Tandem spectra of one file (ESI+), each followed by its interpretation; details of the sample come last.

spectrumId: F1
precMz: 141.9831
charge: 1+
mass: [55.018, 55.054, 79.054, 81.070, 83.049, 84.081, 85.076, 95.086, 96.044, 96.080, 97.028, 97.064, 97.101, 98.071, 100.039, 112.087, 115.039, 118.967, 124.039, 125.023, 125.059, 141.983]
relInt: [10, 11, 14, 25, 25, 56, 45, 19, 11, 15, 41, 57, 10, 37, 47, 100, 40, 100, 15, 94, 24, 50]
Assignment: Unassigned. It comes off at 455 s.

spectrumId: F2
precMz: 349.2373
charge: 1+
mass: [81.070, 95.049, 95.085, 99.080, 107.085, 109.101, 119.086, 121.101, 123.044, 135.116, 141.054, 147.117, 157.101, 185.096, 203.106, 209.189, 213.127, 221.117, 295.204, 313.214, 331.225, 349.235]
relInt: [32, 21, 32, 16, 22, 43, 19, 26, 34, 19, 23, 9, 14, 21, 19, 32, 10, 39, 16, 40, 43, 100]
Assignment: Ion C21H33O4+, likely [M+H]+ of C21H32O4; structure open. It comes off at 490 s.
Annotated peaks: 81.070 C6H9+; 95.049 C6H7O+; 95.085 C7H11+; 99.080 C6H11O+; 107.085 C8H11+; 109.101 C8H13+; 119.086 C9H11+; 121.101 C9H13+; 123.044 C7H7O2+; 135.116 C10H15+; 141.054 C7H9O3+; 147.117 C11H15+; 157.101 C12H13+; 185.096 C13H13O+; 203.106 C13H15O2+; 209.189 C14H25O+; 221.117 C13H17O3+; 295.204 C21H27O+ loss of 3 H2O; 331.225 C21H31O3+ loss of H2O; 349.235 C21H33O4+ (precursor)

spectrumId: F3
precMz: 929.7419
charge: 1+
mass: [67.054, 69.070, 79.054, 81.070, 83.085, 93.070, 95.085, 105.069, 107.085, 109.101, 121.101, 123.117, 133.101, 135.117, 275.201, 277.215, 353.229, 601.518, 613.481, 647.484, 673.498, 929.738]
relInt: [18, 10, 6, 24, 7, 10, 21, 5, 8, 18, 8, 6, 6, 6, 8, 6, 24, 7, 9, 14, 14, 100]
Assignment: Ion formula probably C57H101O9+. It comes off at 536 s.
Annotated peaks: 67.054 C5H7+; 69.070 C5H9+; 79.054 C6H7+; 81.070 C6H9+; 83.085 C6H11+; 93.070 C7H9+; 95.085 C7H11+; 105.069 C8H9+; 107.085 C8H11+; 109.101 C8H13+; 121.101 C9H13+; 123.117 C9H15+; 133.101 C10H13+; 135.117 C10H15+; 275.201 C18H27O2+; 277.215 C18H29O2+; 601.518 C39H69O4+; 613.481 C39H65O5+; 929.738 C57H101O9+ (precursor)

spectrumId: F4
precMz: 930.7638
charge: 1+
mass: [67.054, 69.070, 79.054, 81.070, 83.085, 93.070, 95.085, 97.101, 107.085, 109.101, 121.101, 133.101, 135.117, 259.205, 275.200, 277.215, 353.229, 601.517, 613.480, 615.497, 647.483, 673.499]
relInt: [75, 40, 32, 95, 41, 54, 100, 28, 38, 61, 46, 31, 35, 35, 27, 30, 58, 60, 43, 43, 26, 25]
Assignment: Ion formula probably C57H102NO8+. It comes off at 547 s.

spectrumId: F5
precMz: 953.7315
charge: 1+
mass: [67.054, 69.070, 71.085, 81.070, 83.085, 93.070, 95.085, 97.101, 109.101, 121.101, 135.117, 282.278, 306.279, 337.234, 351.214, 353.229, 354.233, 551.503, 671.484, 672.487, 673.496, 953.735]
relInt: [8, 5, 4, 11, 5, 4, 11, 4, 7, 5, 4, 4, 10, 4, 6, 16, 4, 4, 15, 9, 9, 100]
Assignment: Ion formula probably C57H100NaO9+. It comes off at 571 s.

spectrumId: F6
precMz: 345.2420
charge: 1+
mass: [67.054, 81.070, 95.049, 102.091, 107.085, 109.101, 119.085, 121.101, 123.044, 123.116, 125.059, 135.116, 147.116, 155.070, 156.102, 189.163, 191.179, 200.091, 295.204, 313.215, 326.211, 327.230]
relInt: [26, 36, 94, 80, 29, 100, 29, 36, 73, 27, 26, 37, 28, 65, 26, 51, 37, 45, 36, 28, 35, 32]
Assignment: Neutral losses: CH4O to 313.215. Small ions: 155.070 C8H11O3+, 147.116 C11H15+, 135.116 C10H15+, 125.059 C7H9O2+, 123.116 C9H15+, 123.044 C7H7O2+, 121.101 C9H13+, 119.085 C9H11+, 109.101 C8H13+, 107.085 C8H11+, 102.091 C5H12NO+, 95.049 C6H7O+, 81.070 C6H9+, 67.054 C5H7+. It comes off at 579 s.

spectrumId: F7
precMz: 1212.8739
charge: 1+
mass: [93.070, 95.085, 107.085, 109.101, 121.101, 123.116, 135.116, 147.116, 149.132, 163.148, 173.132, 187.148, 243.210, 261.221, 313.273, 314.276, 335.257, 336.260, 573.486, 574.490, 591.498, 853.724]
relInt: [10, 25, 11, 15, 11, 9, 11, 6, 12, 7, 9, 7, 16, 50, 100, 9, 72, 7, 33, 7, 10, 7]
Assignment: [M+NH4]+ of C64H122O17S; a weak lead is CCCCCCCCCCCCCCCCCC(=O)OC1C(O)C(CO)OC(OC2OC(CO)C(O)C(O)C2OS(=O)(=O)O)C1OC(=O)C(C)CC(C)CC(C)CC(C)CC(C)CC(C)C(O)CCCCCCCCCCCCCCC or something close to it. It comes off at 655 s.
Annotated peaks: 93.070 C7H9+; 95.085 C7H11+; 107.085 C8H11+; 109.101 C8H13+; 121.101 C9H13+; 123.116 C9H15+; 135.116 C10H15+; 147.116 C11H15+; 149.132 C11H17+; 163.148 C12H19+; 173.132 C13H17+; 187.148 C14H19+; 243.210 C18H27+; 261.221 C18H29O+; 313.273 C19H37O3+; 335.257 C21H35O3+

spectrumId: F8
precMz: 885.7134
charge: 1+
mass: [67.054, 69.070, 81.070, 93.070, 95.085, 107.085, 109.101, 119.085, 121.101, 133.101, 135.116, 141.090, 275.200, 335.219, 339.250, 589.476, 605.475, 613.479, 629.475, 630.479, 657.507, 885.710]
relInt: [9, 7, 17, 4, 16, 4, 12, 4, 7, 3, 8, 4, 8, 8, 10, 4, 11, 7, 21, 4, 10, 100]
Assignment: Ion formula probably C50H97N2O10+. Another ion of the same compound would help confirm this. It comes off at 703 s.
Annotated peaks: 67.054 C5H7+; 69.070 C5H9+; 81.070 C6H9+; 93.070 C7H9+; 95.085 C7H11+; 107.085 C8H11+; 109.101 C8H13+; 119.085 C9H11+; 121.101 C9H13+; 133.101 C10H13+; 135.116 C10H15+; 141.090 C8H13O2+; 275.200 C18H27O2+; 589.476 C32H65N2O7+; 613.479 C34H65N2O7+; 885.710 C50H97N2O10+ (precursor)

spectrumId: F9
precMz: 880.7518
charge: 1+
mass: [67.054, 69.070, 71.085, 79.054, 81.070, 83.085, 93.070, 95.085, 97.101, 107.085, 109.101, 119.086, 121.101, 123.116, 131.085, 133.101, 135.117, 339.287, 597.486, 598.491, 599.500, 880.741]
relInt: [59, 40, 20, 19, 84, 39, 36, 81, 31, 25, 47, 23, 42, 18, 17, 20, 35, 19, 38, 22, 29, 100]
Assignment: Small ions: 135.117 C10H15+, 133.101 C10H13+, 131.085 C10H11+, 123.116 C9H15+, 121.101 C9H13+, 119.086 C9H11+, 109.101 C8H13+, 107.085 C8H11+, 97.101 C7H13+, 95.085 C7H11+, 93.070 C7H9+, 83.085 C6H11+, 81.070 C6H9+, 79.054 C6H7+, 71.085 C5H11+, 69.070 C5H9+, 67.054 C5H7+. It comes off at 715 s.

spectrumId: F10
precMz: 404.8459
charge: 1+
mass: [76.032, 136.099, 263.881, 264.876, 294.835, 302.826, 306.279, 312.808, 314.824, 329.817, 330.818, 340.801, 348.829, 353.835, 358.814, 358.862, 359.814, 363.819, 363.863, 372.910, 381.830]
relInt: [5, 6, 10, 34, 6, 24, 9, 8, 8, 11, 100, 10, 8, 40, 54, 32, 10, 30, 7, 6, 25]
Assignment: Likely inorganic or metal-containing ion. It comes off at 729 s.

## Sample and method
Instrument: Q Exactive
Run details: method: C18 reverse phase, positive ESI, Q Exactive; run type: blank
Project: Chemical and Genetic Fungal Diversity
